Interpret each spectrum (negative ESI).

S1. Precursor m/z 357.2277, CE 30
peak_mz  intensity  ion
59.014  999  C2H3O2-
293.071  717
87.009  321  C3H3O3-
143.072  306  C7H11O3-
162.864  259
Annotation: Best ion formula, uncertain: C19H33O6-. The spectrum may be mixed. Retention time: 57 s.

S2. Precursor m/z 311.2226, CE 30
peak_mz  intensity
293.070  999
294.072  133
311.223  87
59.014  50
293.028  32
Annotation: Best ion formula, uncertain: C18H31O4-. Another ion of the same compound would help confirm this. Much of the strong signal is not assigned to this ion. The spectrum may be mixed. Retention time: 57 s.

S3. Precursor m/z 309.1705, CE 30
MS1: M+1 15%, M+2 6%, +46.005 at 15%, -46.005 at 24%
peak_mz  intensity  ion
99.009  999  C4H3O3-
209.155  760  C13H21O2-
59.014  478  C2H3O2-
309.172  300  C17H25O5- precursor
291.091  195
265.183  190
152.086  180
179.108  178  C11H15O2-
247.173  129
95.098  111
125.066  107
265.217  106
50.926  105
111.877  102
111.111  98
Annotation: Best ion formula, uncertain: C17H25O5-. This scan alone may not settle the call. Retention time: 61 s.

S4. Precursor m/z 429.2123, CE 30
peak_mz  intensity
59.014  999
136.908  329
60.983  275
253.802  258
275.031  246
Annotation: Best ion formula, uncertain: C21H33O9-. This scan alone may not settle the call. The spectrum may be mixed. Retention time: 59 s.

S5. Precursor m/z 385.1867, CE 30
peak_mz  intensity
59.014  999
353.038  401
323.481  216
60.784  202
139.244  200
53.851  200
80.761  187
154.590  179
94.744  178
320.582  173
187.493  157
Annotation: Best ion formula, uncertain: C19H29O8-. Another ion of the same compound would help confirm this. Much of the strong signal is not assigned to this ion. The spectrum may be mixed. Retention time: 57 s.

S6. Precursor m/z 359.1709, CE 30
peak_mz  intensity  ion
59.014  999  C2H3O2-
342.962  680
299.026  383
87.009  149  C3H3O3-
132.824  99
300.749  92
76.082  89
260.708  89
Annotation: Ion formula C17H27O8-; adduct and structure open. This scan alone may not settle the call. The spectrum may be mixed. Retention time: 60 s.

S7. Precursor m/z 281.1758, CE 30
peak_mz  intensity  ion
199.134  999  C11H19O3-
66.944  904
Annotation: Best ion formula, uncertain: C16H25O4-. This scan alone may not settle the call. The spectrum may be mixed. Retention time: 58 s.

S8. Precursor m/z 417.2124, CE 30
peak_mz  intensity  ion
59.014  999  C2H3O2-
222.223  171
55.291  161
Annotation: Ion formula C20H33O9-; adduct and structure open. This scan alone may not settle the call. The spectrum may be mixed. Retention time: 57 s.

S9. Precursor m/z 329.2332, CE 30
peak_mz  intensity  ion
59.014  999  C2H3O2-
87.009  331  C3H3O3-
329.233  299  C18H33O5- precursor
125.098  194
301.145  179
Annotation: Best ion formula, uncertain: C18H33O5-. The spectrum may be mixed. Retention time: 60 s.

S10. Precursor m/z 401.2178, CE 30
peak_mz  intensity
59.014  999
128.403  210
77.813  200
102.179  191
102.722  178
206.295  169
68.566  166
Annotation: Ion formula C20H33O8-; adduct and structure open. This scan alone may not settle the call. Much of the strong signal is not assigned to this ion. The spectrum may be mixed. Retention time: 60 s.

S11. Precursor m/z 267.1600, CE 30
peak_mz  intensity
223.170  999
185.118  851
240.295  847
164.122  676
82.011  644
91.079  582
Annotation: Best ion formula, uncertain: C15H23O4-. This scan alone may not settle the call. The spectrum may be mixed. Retention time: 57 s.

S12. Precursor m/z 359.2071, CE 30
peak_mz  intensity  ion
59.014  999  C2H3O2-
342.962  596
299.027  346
105.871  91
217.003  86
343.964  82
268.938  78
83.945  72
Annotation: Best ion formula, uncertain: C18H31O7-. This scan alone may not settle the call. The spectrum may be mixed. Retention time: 57 s.

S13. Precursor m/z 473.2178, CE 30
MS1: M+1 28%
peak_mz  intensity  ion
59.014  999  C2H3O2-
Annotation: Best ion formula, uncertain: C26H33O8-. Another ion of the same compound would help confirm this. Retention time: 59 s.

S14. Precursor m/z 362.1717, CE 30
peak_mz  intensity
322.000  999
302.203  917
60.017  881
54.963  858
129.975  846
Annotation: Best ion formula, uncertain: C18H24N3O5-. This scan alone may not settle the call. Much of the strong signal is not assigned to this ion. Retention time: 60 s.

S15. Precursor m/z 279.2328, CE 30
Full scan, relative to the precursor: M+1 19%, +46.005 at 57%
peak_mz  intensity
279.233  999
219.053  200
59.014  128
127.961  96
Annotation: Best ion formula, uncertain: C18H31O2-. Another ion of the same compound would help confirm this. Retention time: 61 s.

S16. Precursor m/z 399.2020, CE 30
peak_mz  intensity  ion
59.014  999  C2H3O2-
87.009  403  C3H3O3-
234.974  278
108.885  220
147.162  213
310.807  204
Annotation: Best ion formula, uncertain: C20H31O8-. This scan alone may not settle the call. The spectrum may be mixed. Retention time: 60 s.

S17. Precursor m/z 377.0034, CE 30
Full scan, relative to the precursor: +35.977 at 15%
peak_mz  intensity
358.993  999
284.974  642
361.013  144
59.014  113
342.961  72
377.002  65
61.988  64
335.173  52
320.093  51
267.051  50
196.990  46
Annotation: Neutral losses: H2O to 358.993. No formula scored well. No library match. Retention time: 61 s.

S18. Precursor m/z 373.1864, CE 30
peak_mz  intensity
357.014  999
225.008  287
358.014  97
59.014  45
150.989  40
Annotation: Best ion formula, uncertain: C18H29O8-. Another ion of the same compound would help confirm this. Much of the strong signal is not assigned to this ion. The spectrum may be mixed. Retention time: 58 s.

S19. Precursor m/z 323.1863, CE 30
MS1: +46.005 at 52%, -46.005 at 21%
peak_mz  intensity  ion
59.014  999  C2H3O2-
203.084  224
200.019  224
56.960  213
216.992  202
Annotation: Best ion formula, uncertain: C18H27O5-. Retention time: 60 s.

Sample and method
Organism: Caenorhabditis elegans
Acquired on: Thermo Orbitrap ID-X Tribrid
This injection: method: negative mode lipidomics, C18; medium: NGM plates with OP50, 51 mM NaCl; genotype: osm-8(dr170) ptr-23(dr180) double mutant; material: whole worms (day 1 adults); time: day 1 adult; chromatography: Reversed phase; Thermo Accucore Vanquish C18+ UHPLC (100 x 2.1mm, 1.5um)
Data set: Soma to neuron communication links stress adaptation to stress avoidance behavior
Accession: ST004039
